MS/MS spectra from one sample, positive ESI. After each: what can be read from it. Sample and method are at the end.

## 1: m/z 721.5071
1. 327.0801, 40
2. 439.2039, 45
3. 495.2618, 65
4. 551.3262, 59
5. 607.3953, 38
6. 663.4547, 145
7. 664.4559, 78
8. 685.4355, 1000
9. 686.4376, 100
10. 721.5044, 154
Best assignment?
Ion formula probably C44H70N2O4P+. This ion alone may not settle the call. Some main peaks are unassigned, so the spectrum may be mixed. tR 10.3 min.

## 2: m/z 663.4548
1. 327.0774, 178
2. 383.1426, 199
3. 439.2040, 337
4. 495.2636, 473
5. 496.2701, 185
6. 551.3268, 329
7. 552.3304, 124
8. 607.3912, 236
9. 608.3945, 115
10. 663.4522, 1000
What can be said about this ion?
[M+H]+ of C42H63O4P, probably Tris(2,4-di-tert-butylphenyl)phosphate, CC(C)(C)c1ccc(OP(=O)(Oc2ccc(C(C)(C)C)cc2C(C)(C)C)Oc2ccc(C(C)(C)C)cc2C(C)(C)C)c(C(C)(C)C)c1. Class: Organic phosphoric acids and derivatives. Confidence 0.81. tR 10.3 min.
Peak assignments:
327.0774: C18H16O4P+
439.2040: C26H32O4P+
495.2636: C30H40O4P+
551.3268: C34H48O4P+
607.3912: C38H56O4P+ (C4H8 lost)
663.4522: precursor
Structure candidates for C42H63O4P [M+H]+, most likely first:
Tris(2,4-di-tert-butylphenyl)phosphate, CC(C)(C)c1ccc(OP(=O)(Oc2ccc(C(C)(C)C)cc2C(C)(C)C)Oc2ccc(C(C)(C)C)cc2C(C)(C)C)c(C(C)(C)C)c1: 0.81
none of these: 0.19

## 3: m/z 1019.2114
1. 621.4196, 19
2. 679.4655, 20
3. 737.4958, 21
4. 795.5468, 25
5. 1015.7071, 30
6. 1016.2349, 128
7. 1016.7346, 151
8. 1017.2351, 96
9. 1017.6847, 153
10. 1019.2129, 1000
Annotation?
No confident match or formula. tR 10.3 min.

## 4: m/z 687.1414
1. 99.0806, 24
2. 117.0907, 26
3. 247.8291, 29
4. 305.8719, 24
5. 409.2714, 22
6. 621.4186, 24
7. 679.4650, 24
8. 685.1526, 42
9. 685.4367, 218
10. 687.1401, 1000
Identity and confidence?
Low-mass fragments fit 117.0907 C6H13O2+, 99.0806 C6H11O+. tR 10.4 min.

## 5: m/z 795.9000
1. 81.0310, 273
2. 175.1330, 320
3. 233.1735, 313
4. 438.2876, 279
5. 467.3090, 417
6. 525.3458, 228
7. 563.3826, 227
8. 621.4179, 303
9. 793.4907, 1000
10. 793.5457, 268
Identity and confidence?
Not annotated. tR 10.4 min.

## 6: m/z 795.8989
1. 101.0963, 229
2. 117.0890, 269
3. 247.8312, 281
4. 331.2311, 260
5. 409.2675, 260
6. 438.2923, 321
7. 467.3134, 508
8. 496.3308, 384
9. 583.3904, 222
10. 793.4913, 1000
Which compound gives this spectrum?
Low-mass fragments fit 101.0963 C6H13O+. tR 10.4 min.

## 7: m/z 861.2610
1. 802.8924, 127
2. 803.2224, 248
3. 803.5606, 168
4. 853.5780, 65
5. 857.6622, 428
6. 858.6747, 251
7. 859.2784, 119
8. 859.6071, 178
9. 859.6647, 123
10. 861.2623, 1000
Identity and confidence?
Unknown. tR 10.4 min.

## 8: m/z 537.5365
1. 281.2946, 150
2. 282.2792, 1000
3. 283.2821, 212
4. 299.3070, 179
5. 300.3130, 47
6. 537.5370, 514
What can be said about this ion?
[M+H]+ of C34H68N2O2; a weak lead is N-[2-(hexadecanoylamino)ethyl]hexadecanamide, CCCCCCCCCCCCCCCC(=O)NCCNC(=O)CCCCCCCCCCCCCCC or something close to it. Class: Fatty Acyls. Confidence 0.68. tR 10.4 min.
Peak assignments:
281.2946: C18H37N2+
282.2792: C18H36NO+
537.5370: precursor
Structure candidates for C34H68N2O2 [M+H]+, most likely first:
N-[2-(hexadecanoylamino)ethyl]hexadecanamide, CCCCCCCCCCCCCCCC(=O)NCCNC(=O)CCCCCCCCCCCCCCC: 0.68
none of these: 0.32

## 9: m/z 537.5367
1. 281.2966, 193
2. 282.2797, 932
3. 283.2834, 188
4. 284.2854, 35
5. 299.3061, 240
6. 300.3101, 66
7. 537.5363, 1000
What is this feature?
[M+H]+ of C34H68N2O2; a weak lead is N-[2-(hexadecanoylamino)ethyl]hexadecanamide, CCCCCCCCCCCCCCCC(=O)NCCNC(=O)CCCCCCCCCCCCCCC or something close to it. A better scan would help confirm this. Confidence 0.70. tR 10.5 min.
Peak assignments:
282.2797: C18H36NO+
299.3061: C18H39N2O+
537.5363: precursor
Structure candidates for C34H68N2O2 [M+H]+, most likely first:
N-[2-(hexadecanoylamino)ethyl]hexadecanamide, CCCCCCCCCCCCCCCC(=O)NCCNC(=O)CCCCCCCCCCCCCCC: 0.70
none of these: 0.30

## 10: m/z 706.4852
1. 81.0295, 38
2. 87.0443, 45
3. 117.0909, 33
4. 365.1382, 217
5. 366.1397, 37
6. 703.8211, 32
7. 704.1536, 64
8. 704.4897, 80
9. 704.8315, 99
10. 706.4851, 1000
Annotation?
Low-mass fragments fit 117.0909 C6H13O2+, 87.0443 C4H7O2+. tR 10.5 min.

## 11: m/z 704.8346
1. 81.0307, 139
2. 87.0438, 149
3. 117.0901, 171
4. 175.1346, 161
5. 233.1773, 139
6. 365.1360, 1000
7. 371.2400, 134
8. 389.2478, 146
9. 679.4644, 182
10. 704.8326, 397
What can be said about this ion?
Low-mass fragments fit 87.0438 C4H7O2+. tR 10.5 min.

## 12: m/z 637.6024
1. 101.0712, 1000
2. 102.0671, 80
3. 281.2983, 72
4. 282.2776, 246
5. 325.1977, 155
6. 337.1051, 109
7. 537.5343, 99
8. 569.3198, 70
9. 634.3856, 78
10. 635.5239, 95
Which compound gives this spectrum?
Likely inorganic or metal-containing ion. A better scan would help confirm this. Confidence 0.67. tR 10.5 min.

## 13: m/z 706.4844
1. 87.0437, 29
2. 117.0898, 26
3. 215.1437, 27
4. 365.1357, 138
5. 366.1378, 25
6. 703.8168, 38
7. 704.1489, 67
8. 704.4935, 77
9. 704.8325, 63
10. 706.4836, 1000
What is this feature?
Low-mass fragments fit 87.0437 C4H7O2+. tR 10.5 min.

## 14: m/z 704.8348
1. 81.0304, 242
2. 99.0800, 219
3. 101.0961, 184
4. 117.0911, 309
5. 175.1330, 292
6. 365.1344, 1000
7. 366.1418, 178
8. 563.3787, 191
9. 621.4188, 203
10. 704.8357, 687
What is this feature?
Low-mass fragments fit 117.0911 C6H13O2+, 101.0961 C6H13O+, 99.0800 C6H11O+. tR 10.5 min.

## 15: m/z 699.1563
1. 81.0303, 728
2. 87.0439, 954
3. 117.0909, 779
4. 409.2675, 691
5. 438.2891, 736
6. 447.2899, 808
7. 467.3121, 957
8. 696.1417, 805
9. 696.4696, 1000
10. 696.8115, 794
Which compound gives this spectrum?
Low-mass fragments fit 117.0909 C6H13O2+, 87.0439 C4H7O2+. tR 10.5 min.

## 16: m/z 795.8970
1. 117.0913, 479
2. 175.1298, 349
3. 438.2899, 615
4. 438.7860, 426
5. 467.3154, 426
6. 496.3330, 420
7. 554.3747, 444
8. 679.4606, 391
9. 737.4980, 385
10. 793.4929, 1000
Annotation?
Low-mass fragments fit 117.0913 C6H13O2+. tR 10.5 min.

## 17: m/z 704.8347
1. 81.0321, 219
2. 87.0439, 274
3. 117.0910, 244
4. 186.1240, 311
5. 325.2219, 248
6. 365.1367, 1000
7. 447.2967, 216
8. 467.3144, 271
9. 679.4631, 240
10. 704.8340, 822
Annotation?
Low-mass fragments fit 117.0910 C6H13O2+, 87.0439 C4H7O2+. tR 10.5 min.

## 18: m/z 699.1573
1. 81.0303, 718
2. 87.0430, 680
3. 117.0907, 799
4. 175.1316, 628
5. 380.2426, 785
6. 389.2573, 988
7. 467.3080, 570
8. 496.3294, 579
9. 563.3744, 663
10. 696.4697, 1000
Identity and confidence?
Low-mass fragments fit 117.0907 C6H13O2+. tR 10.5 min.

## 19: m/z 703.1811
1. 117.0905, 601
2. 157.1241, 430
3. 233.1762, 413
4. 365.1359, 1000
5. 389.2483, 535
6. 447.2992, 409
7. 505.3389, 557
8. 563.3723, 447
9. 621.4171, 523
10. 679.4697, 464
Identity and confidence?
Low-mass fragments fit 117.0905 C6H13O2+. tR 10.5 min.

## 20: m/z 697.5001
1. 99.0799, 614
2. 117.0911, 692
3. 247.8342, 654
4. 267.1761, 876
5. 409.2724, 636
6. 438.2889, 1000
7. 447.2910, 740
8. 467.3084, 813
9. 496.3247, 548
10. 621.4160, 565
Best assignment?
Low-mass fragments fit 117.0911 C6H13O2+, 99.0799 C6H11O+. tR 10.6 min.

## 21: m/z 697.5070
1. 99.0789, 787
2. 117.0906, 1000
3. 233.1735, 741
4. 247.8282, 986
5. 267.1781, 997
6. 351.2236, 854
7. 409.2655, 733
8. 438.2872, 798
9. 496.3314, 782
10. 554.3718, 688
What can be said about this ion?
Low-mass fragments fit 117.0906 C6H13O2+. tR 10.6 min.

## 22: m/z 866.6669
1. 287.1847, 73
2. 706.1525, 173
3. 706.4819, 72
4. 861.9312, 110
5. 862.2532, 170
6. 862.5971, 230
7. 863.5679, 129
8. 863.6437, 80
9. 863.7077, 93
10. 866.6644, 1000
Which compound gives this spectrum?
Ion formula probably C48H93NNaO10+. This ion alone may not settle the call. tR 10.6 min.

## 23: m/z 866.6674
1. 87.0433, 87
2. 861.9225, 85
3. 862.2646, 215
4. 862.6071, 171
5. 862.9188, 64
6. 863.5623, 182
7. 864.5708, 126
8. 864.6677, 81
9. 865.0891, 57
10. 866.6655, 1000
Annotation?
Ion formula probably C48H93NNaO10+. This ion alone may not settle the call. tR 10.6 min.

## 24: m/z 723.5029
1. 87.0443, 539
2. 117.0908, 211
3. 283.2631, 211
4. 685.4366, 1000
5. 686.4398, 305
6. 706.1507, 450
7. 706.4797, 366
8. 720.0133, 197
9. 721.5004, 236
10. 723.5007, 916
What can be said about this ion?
Low-mass fragments fit 117.0908 C6H13O2+, 87.0443 C4H7O2+. tR 10.7 min.

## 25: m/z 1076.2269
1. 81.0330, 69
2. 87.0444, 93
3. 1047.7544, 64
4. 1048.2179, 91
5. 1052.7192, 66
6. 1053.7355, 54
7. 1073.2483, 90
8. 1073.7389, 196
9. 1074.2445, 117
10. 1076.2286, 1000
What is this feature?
Low-mass fragments fit 87.0444 C4H7O2+, 81.0330 C5H5O+. tR 10.7 min.

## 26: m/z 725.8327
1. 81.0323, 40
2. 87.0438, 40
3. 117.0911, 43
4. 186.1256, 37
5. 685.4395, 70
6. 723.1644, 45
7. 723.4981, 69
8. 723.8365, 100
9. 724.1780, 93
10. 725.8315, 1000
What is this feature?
Low-mass fragments fit 117.0911 C6H13O2+, 87.0438 C4H7O2+. tR 10.8 min.

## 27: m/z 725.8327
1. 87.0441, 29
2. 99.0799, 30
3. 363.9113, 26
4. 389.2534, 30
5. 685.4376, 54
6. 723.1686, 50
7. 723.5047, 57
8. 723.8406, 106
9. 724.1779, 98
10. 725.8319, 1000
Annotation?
Low-mass fragments fit 99.0799 C6H11O+, 87.0441 C4H7O2+. tR 10.8 min.

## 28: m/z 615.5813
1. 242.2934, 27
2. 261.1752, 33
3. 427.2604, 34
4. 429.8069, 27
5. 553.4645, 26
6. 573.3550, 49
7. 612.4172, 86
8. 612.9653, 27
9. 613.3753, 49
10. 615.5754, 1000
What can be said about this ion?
Ion formula probably C38H76N2NaO2+. This ion alone may not settle the call. tR 10.8 min.

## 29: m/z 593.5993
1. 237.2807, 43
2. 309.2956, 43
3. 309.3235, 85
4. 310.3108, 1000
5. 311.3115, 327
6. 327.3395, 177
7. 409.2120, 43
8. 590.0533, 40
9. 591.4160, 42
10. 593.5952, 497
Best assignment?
[M+H]+ of C38H76N2O2; a weak lead is CCCCCCCCCCCCCCCCCC(=O)NCCNC(=O)CCCCCCCCCCCCCCCCC or something close to it. A better scan would help confirm this. Confidence 0.62. tR 10.8 min.
Peak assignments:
310.3108: C20H40NO+
593.5952: precursor
Structure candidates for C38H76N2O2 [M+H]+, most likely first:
CCCCCCCCCCCCCCCCCC(=O)NCCNC(=O)CCCCCCCCCCCCCCCCC: 0.62
CC(C)CCCCCCCCCCCCCCC(=O)NCCNC(=O)CCCCCCCCCCCCCCC(C)C: 0.07
none of these: 0.31

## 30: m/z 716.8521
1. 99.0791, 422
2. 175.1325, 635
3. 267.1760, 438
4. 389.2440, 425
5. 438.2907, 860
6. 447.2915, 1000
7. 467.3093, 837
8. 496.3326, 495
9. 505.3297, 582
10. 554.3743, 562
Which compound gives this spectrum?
Unassigned. tR 10.9 min.

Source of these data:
Sample origin: Homo sapiens
MS platform: maXis
Run details: material: feces
Dataset: Danone fermentation study
